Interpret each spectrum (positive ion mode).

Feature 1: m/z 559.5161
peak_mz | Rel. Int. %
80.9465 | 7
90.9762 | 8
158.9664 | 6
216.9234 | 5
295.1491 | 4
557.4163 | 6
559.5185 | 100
Composition C34H68N2NaO2+; not identified further. This ion alone may not settle the call. RT 682 s.

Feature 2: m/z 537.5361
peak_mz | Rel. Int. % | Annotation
281.2957 | 16 | C18H37N2+
282.2802 | 100 | C18H36NO+
283.2834 | 19 | 
284.2866 | 2 | 
299.3062 | 20 | C18H39N2O+
300.3094 | 5 | 
537.5345 | 3 | C34H69N2O2+ precursor
Tentatively N-[2-(hexadecanoylamino)ethyl]hexadecanamide, CCCCCCCCCCCCCCCC(=O)NCCNC(=O)CCCCCCCCCCCCCCC or a related isomer (C34H68N2O2, [M+H]+). Likely class: Fatty Acyls. (p = 0.68). RT 686 s.
Possible structures for C34H68N2O2 [M+H]+ (probability): N-[2-(hexadecanoylamino)ethyl]hexadecanamide, CCCCCCCCCCCCCCCC(=O)NCCNC(=O)CCCCCCCCCCCCCCC, p=68% | other, p=32%

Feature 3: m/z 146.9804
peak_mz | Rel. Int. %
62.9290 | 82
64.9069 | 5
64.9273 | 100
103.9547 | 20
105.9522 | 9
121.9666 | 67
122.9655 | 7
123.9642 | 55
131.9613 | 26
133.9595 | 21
Likely inorganic or metal-containing ion. (p = 0.80). RT 694 s.

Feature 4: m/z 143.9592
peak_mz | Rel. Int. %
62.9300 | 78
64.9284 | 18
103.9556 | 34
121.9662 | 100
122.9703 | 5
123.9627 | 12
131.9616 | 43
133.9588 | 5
Likely inorganic or metal-containing ion. (p = 0.80). RT 710 s.

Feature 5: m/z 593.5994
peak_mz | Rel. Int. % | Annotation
309.3267 | 21 | C20H41N2+
310.3112 | 100 | C20H40NO+
311.3140 | 18 | 
312.3146 | 3 | 
327.3380 | 17 | C20H43N2O+
328.3474 | 5 | 
338.3425 | 3 | 
590.4124 | 3 | 
591.3589 | 3 | 
593.6023 | 4 | C38H77N2O2+ precursor
[M+H]+ of C38H76N2O2; probably CCCCCCCCCCCCCCCCCC(=O)NCCNC(=O)CCCCCCCCCCCCCCCCC or a near isomer. Likely class: Fatty Acyls. (p = 0.75). RT 711 s.
Possible structures for C38H76N2O2 [M+H]+ (probability): CCCCCCCCCCCCCCCCCC(=O)NCCNC(=O)CCCCCCCCCCCCCCCCC, p=75% | other, p=25%

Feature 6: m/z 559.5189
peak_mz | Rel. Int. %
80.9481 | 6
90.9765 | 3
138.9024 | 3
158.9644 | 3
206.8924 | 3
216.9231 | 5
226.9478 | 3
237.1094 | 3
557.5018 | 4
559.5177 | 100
Composition C34H68N2NaO2+; not identified further. This ion alone may not settle the call. RT 722 s.

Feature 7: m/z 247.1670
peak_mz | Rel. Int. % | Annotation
80.9471 | 2 | 
83.0602 | 5 | C4H7N2+ loss of C8H12N4
107.0593 | 12 | C6H7N2+ loss of C6H12N4
124.0869 | 100 | C6H10N3+ loss of C6H9N3
125.0883 | 3 | 
148.0861 | 14 | C8H10N3+ loss of C4H9N3
149.0936 | 4 | 
165.1149 | 8 | 
189.1141 | 2 | 
228.2288 | 3 | 
Best ion formula, uncertain: C12H19N6+. (p = 0.74). RT 727 s.

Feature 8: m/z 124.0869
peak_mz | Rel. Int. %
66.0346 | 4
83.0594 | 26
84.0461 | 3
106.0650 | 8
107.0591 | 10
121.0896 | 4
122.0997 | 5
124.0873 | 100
Composition C6H10N3+; not identified further. RT 727 s.

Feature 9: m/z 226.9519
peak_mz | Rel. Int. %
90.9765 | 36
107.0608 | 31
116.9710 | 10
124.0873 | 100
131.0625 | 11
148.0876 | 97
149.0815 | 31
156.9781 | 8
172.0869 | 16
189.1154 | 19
Likely inorganic or metal-containing ion. A better scan would help confirm this. (p = 0.78). RT 729 s.

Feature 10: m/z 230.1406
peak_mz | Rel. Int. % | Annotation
100.9568 | 7 | 
107.0597 | 22 | C6H7N2+ loss of C6H9N3
116.9507 | 9 | 
118.9671 | 18 | 
124.0868 | 73 | C6H10N3+ loss of C6H6N2
128.9622 | 10 | 
148.0873 | 40 | C8H10N3+ loss of C4H6N2
149.0823 | 25 | C7H9N4+ loss of C5H7N
189.1148 | 16 | 
230.1402 | 100 | C12H16N5+ precursor
Best ion formula, uncertain: C12H16N5+. A better scan would help confirm this. (p = 0.81). RT 731 s.

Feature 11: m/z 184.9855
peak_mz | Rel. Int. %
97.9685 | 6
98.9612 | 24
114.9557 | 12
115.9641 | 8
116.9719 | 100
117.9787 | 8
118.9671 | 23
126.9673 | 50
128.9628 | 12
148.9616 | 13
Likely inorganic or metal-containing ion. (p = 0.80). RT 732 s.

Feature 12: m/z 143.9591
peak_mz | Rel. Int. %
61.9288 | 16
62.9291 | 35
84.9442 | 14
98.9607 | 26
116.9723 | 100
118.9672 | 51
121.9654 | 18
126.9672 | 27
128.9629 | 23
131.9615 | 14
Likely inorganic or metal-containing ion. (p = 0.80). RT 732 s.

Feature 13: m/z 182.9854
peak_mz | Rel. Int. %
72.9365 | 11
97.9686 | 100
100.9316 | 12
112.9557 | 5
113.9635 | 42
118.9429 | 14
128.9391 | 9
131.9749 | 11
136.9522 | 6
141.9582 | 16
Likely inorganic or metal-containing ion. (p = 0.80). RT 743 s.

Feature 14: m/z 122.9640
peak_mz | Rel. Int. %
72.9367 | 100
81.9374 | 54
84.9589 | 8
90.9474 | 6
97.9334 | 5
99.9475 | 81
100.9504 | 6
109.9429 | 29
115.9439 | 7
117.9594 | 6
Likely inorganic or metal-containing ion. (p = 0.80). RT 745 s.

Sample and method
Sample origin: Homo sapiens
Mass spectrometer: maXis
Material: saliva
Time: time point 4
Extract: methanol
Dataset: SEED - Saliva Metabolomics
Accession: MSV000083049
